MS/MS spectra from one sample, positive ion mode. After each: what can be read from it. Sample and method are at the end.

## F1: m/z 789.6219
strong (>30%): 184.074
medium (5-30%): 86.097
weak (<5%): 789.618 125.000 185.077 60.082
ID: Probably PC 36:1, C44H86NO8P, as [M+H]+. The selected precursor is its M+1 isotope peak. Confidence 0.87. The spectrum may be mixed. Eluted at 12.4 min.

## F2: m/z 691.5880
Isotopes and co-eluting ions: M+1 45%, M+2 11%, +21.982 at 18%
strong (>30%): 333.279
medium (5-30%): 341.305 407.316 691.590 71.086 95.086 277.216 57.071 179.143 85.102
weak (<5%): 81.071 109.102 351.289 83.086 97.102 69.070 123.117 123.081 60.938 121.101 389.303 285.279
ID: Fragment formulas: 341.305 C21H41O3+, 277.216 C18H29O2+, 95.086 C7H11+, 71.086 C5H11+. Ion C43H79O6+, likely [M+H]+ of C43H78O6; structure open. Eluted at 12.4 min.

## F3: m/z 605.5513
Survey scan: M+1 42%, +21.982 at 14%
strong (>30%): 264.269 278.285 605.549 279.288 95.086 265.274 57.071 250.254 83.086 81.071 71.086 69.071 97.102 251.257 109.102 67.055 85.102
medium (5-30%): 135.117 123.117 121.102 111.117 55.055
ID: By mass alone: 95.086 C7H11+, 83.086 C6H11+, 81.071 C6H9+, 71.086 C5H11+, 57.071 C4H9+. Eluted at 12.7 min.

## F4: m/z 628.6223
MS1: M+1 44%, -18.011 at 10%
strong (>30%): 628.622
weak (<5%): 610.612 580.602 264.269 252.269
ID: Likely inorganic or metal-containing ion. Confidence 0.80. Eluted at 12.7 min.

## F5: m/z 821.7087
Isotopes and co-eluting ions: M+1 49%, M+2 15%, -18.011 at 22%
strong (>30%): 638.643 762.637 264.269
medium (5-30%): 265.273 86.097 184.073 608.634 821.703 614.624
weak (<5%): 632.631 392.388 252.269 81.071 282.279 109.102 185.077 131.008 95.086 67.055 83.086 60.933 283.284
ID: Neutral losses: C3H9N to 762.637. Tentative composition C50H94NO7+. The selected precursor is its M+1 isotope peak. Eluted at 12.8 min.

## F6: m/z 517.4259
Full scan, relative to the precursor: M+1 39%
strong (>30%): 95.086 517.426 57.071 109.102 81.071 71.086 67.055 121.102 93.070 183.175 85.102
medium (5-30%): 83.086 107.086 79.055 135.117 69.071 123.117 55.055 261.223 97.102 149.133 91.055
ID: Tentative composition C33H57O4+. Eluted at 13.0 min.

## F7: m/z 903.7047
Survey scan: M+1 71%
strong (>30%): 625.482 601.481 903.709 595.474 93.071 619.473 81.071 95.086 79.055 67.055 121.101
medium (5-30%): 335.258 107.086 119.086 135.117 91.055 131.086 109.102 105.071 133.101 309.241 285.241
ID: By mass alone: 95.086 C7H11+, 93.071 C7H9+, 81.071 C6H9+, 79.055 C6H7+, 67.055 C5H7+. Eluted at 13.0 min.

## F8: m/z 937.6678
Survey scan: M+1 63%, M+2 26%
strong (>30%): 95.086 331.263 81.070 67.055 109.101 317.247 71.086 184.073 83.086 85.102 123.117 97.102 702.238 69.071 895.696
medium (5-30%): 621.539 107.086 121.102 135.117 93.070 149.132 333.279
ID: By mass alone: 109.101 C8H13+, 95.086 C7H11+, 81.070 C6H9+, 71.086 C5H11+, 67.055 C5H7+. Eluted at 13.3 min.

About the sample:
Organism: Danio rerio
Acquired on: Thermo Q Exactive HF-X Orbitrap
Study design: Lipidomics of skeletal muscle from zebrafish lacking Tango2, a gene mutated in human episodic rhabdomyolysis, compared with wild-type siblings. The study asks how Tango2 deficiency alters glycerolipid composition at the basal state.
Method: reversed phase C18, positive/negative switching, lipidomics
Genotype: tango2 mutant
Material: muscle
Time: 4 weeks
This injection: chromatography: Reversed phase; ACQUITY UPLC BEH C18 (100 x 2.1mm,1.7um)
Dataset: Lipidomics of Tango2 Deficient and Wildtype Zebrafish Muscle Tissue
